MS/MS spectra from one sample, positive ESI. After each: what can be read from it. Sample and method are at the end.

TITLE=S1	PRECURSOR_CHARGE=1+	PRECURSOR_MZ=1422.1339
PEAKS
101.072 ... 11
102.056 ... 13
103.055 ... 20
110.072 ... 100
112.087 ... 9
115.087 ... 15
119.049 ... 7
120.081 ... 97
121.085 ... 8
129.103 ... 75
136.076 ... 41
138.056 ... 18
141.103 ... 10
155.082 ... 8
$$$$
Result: By mass alone: 138.056 C7H8NO2+, 129.103 C6H13N2O+, 120.081 C8H10N+, 110.072 C5H8N3+, 103.055 C8H7+. Elutes at 152 s.

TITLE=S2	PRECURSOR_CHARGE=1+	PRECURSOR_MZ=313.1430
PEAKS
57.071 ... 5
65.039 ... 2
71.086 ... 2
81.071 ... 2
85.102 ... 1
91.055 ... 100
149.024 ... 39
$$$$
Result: [M+H]+ of C19H20O4; probably Benzyl butyl phthalate, CCCCOC(=O)c1ccccc1C(=O)OCc1ccccc1 or a near isomer. (p = 0.86). Elutes at 184 s.
Ranked candidates for C19H20O4 [M+H]+: Benzyl butyl phthalate, CCCCOC(=O)c1ccccc1C(=O)OCc1ccccc1 (0.86); not listed (0.14)

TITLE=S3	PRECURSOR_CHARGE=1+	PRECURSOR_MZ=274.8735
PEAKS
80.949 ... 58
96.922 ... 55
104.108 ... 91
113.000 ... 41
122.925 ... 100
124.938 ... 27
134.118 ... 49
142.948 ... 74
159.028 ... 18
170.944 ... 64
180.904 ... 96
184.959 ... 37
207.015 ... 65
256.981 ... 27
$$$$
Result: Reads as inorganic or metal-containing ion. (p = 0.65). Elutes at 16 s.

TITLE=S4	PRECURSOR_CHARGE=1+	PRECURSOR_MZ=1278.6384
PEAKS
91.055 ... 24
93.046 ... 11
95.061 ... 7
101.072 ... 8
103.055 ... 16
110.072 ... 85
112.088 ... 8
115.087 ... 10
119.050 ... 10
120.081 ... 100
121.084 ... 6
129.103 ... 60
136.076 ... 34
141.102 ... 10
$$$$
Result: By mass alone: 136.076 C8H10NO+, 120.081 C8H10N+, 110.072 C5H8N3+, 103.055 C8H7+, 91.055 C7H7+. Elutes at 363 s.

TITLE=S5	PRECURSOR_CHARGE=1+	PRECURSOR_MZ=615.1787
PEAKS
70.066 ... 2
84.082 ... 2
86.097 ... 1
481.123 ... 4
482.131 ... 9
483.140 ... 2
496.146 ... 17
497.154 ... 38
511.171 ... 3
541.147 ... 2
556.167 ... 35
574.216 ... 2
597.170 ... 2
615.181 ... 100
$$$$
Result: Not annotated. Elutes at 159 s.

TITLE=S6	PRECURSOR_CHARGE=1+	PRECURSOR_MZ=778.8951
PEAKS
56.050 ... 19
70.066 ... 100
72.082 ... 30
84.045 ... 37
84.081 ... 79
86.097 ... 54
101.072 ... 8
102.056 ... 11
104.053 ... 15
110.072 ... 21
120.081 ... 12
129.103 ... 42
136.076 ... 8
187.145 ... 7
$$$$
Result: By mass alone: 129.103 C6H13N2O+, 86.097 C5H12N+, 84.081 C5H10N+, 84.045 C4H6NO+, 70.066 C4H8N+. Elutes at 140 s.

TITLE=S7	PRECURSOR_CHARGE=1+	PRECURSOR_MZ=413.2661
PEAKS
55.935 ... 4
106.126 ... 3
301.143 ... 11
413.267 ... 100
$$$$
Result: C24H38NaO4+; most likely C24H38O4 as [M+Na]+. No structure assigned. (p = 0.77). Elutes at 400 s.
Ranked candidates for C24H38O4 [M+Na]+: Dioctyl Phthalate, CCCCCCCCOC(=O)c1ccccc1C(=O)OCCCCCCCC (0.32); Diisooctyl phthalate, CC(C)CCCCCOC(=O)c1ccccc1C(=O)OCCCCCC(C)C (0.13); not listed (0.55)

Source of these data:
Organism or sample type: Mus musculus
Instrument: Q Exactive Plus
Study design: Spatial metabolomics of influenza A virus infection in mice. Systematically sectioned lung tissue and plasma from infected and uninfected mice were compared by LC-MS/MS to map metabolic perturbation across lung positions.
This injection: method: C8 reverse phase, positive polarity, ddMS2, Q Exactive Plus; material: lung tissue; treatment: influenza A virus infection; extract: methanol-water then dichloromethane-methanol; latitude and longitude as deposited: 35.19 N, 97.44 W; health: influenza
Study: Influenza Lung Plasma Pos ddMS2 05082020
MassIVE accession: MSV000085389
